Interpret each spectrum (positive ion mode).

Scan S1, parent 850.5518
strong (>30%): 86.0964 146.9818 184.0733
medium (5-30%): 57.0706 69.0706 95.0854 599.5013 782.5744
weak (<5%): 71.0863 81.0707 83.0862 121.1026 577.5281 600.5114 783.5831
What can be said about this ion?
No annotation. tR 6.7 min.

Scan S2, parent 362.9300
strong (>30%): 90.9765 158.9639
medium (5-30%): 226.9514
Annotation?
Probably not a sample metabolite as such: salt cluster ion, C2H9O10SNa6+. (p = 0.97). tR 6.7 min.

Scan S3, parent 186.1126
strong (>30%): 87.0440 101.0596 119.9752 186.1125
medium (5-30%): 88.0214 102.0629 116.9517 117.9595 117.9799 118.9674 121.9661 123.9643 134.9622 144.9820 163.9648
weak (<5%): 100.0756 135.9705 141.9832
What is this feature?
Ion formula C9H16NO3+; adduct and structure open. This scan alone may not settle the call. (p = 0.96). tR 6.7 min.
Fragment ions: m/z 87.0440 C4H7O2+ loss of C5H9NO | m/z 100.0756 C5H10NO+ loss of C4H6O2 | m/z 101.0596 C5H9O2+ loss of C4H7NO | m/z 186.1125 C9H16NO3+ precursor

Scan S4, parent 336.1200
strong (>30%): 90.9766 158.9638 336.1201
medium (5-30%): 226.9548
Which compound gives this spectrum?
Ion formula probably C18H19NNaO4+. This ion alone may not settle the call. Some main peaks are unassigned, so the spectrum may be mixed. tR 6.7 min.

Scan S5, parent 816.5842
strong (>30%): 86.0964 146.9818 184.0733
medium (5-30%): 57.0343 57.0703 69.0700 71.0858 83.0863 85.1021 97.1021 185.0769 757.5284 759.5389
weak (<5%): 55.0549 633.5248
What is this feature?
Not annotated. tR 6.8 min.

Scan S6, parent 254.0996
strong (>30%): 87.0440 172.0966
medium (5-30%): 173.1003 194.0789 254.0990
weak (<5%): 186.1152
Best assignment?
[M+Na]+ of C10H17NO5; best candidate, uncertain: 2-[acetyl(2-acetyloxyethyl)amino]ethyl acetate, CC(=O)OCCN(CCOC(C)=O)C(C)=O. Class: Carboxylic acids and derivatives. (p = 0.65). tR 6.8 min.
Structure candidates for C10H17NO5 [M+Na]+, most likely first: 2-[acetyl(2-acetyloxyethyl)amino]ethyl acetate, CC(=O)OCCN(CCOC(C)=O)C(C)=O, p=0.65 | other, p=0.35
Fragment ions: m/z 87.0440 C4H7O2+ | m/z 172.0966 C8H14NO3+ loss of C2H3NaO2 | m/z 194.0789 C8H13NNaO3+ loss of C2H4O2 | m/z 254.0990 C10H17NNaO5+ precursor

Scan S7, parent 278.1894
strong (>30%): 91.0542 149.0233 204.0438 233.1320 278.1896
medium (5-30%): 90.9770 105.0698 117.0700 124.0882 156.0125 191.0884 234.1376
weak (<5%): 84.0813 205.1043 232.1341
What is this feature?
Ion formula C20H24N+; adduct and structure open. tR 6.8 min.

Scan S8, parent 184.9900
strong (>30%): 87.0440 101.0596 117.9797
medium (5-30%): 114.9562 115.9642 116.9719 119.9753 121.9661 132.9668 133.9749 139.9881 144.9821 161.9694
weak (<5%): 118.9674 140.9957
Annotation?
Likely inorganic or metal-containing ion. (p = 0.80). tR 6.8 min.

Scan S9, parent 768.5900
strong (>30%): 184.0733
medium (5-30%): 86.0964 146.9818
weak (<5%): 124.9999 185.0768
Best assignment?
Ion formula probably C44H83NO7P+. Class: Glycerophospholipids. (p = 0.85). tR 6.8 min.
Fragment ions: m/z 86.0964 C5H12N+ | m/z 124.9999 C2H6O4P+ | m/z 184.0733 C5H15NO4P+

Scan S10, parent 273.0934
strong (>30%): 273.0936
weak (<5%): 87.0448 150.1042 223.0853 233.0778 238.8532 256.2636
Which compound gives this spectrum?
Ranked ion formulas (unconfirmed): C16H17O2S+ 0.14. tR 6.8 min.

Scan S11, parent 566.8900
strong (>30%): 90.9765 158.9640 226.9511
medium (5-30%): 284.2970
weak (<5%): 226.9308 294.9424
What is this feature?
Likely inorganic or metal-containing ion. (p = 0.80). tR 6.9 min.

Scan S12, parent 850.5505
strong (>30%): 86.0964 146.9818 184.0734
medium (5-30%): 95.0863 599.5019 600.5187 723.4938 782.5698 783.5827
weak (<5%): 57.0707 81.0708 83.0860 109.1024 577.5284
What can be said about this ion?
Unassigned. tR 6.9 min.

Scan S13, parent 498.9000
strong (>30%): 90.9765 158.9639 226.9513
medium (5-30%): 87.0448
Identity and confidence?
Probably not a sample metabolite as such: salt cluster ion, C7H3O10F6Na6+. (p = 0.96). tR 6.9 min.

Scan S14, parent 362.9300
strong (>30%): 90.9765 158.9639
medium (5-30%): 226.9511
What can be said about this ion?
Probably not a sample metabolite as such: salt cluster ion, C2H9O10SNa6+. (p = 0.97). tR 6.9 min.

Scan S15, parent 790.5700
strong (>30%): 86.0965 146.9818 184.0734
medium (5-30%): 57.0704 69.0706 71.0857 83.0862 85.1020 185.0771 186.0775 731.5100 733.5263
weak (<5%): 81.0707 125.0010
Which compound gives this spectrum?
Ion formula probably C44H82NNaO7P+. Class: Glycerophospholipids. (p = 0.56). tR 6.9 min.
Fragment ions: m/z 57.0704 C4H9+ | m/z 69.0706 C5H9+ | m/z 71.0857 C5H11+ | m/z 81.0707 C6H9+ | m/z 83.0862 C6H11+ | m/z 85.1020 C6H13+ | m/z 86.0965 C5H12N+ | m/z 146.9818 C2H5NaO4P+

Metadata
Instrument: Q Exactive
Run details: method: C18 RP-UHPLC, positive mode, Q Exactive; run type: blank
Title: ONR HumanStudy
Repository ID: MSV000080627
